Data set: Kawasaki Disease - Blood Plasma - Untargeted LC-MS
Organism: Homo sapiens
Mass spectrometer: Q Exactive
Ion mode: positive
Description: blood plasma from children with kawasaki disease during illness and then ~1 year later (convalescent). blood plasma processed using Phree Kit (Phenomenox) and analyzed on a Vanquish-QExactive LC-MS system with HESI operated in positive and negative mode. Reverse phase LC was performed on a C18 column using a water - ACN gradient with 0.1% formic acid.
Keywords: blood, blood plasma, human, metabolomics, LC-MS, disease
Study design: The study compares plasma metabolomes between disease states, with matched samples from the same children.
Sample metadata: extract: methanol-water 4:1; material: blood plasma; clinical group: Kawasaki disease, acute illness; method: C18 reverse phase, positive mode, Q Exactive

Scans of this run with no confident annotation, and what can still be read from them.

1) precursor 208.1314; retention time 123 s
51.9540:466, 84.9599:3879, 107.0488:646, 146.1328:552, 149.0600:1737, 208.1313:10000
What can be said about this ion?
Tentative composition C10H19NNaO2+. This ion alone may not settle the call.

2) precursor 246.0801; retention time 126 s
84.9598:826, 94.0652:2299 <C6H8N+>, 94.1303:389, 119.0606:2120 <C7H7N2+>, 128.0262:555 <C6H7ClN+>, 153.0217:1515 <C7H6ClN2+>, 175.1043:474, 203.0105:862, 229.0537:1653 <C13H10ClN2+>, 233.8765:424, 240.9106:1191, 246.0795:10000 <C13H13ClN3+ precursor>
What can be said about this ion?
Likely formula C13H12ClN3 ([M+H]+, ion C13H13ClN3+). Confidence 0.80.

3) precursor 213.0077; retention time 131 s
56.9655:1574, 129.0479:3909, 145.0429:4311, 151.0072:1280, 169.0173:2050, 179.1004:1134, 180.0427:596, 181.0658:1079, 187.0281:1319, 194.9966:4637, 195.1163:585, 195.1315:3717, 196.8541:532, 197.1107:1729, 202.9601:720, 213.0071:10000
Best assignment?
Mass differences fit H2O to 194.9966, CO2 to 169.0173. No confident formula. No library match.

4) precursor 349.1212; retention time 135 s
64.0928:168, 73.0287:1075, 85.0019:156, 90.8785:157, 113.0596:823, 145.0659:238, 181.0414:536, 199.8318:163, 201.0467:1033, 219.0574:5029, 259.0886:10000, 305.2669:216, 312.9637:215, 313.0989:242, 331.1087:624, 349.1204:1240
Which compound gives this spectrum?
Low-mass fragments fit 73.0287 C3H5O2+. Candidate ion formulas, none certain: C18H22O5P+, score 0.41; C19H22ClO4+, score 0.08. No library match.

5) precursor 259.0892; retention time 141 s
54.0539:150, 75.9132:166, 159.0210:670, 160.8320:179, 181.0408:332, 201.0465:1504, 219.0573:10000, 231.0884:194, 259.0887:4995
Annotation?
Candidate ion formulas, none certain: C16H16ClO+, score 0.65. Under C16H16ClO+: peaks explained: 219.0573 C13H12ClO+, 201.0465 C13H10Cl+. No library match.

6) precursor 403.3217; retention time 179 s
83.0858:1030 <C6H11+>, 93.0699:944 <C7H9+>, 95.0856:1847 <C7H11+>, 109.1015:1240 <C8H13+>, 121.1014:1313 <C9H13+>, 129.0912:1486 <C7H13O2+>, 133.1021:983 <C10H13+>, 145.1013:2539 <C11H13+>, 147.1173:1121 <C11H15+>, 159.1173:881 <C12H15+>, 161.1332:1060 <C12H17+>, 213.1629:890 <C16H21+>, 215.1804:1256 <C16H23+>, 227.1798:1920 <C17H23+>, 253.1951:2092, 349.2890:1805 <C26H37+>, 385.3101:10000 <C26H41O2+>, 403.3222:2007 <C26H43O3+ precursor>
Which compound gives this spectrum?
Likely CC(CCC(O)CCO)C1CCC2C3C(O)CC4CC(O)CCC4(C)C3CC(O)C12C or a close isomer (C26H46O5, [M+H-2H2O]+). Class: Steroids and steroid derivatives. Confidence 0.82.
Candidates for C26H46O5 [M+H-2H2O]+, with the chance of each: CC(O)C(O)CCC(C)C1CCC2C3C(O)CC4CC(O)CCC4(C)C3CC(O)C12C 0.19 | CC(CCC(O)CCO)C1CCC2C3C(O)CC4CC(O)CCC4(C)C3CC(O)C12C 0.13 | not listed 0.68

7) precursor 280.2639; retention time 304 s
55.0548:2771 <C4H7+>, 57.0704:2771 <C4H9+>, 67.0546:4641 <C5H7+>, 69.0703:5952 <C5H9+>, 81.0701:9761 <C6H9+>, 83.0858:5942 <C6H11+>, 95.0856:10000 <C7H11+>, 97.1013:4050 <C7H13+>, 109.1013:6538 <C8H13+>, 121.1013:2698 <C9H13+>, 123.1169:3350 <C9H15+>, 133.1013:3501 <C10H13+>, 135.1170:2404 <C10H15+>, 147.1169:2563 <C11H15+>, 161.1326:2371, 245.2267:7192 <C18H29+>, 263.2372:7568 <C18H31O+>, 280.2638:8457 <C18H34NO+ precursor>
Identity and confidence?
A weak lead: FA 18:2 amide, C18H33NO, [M+H]+. Confidence 0.66.
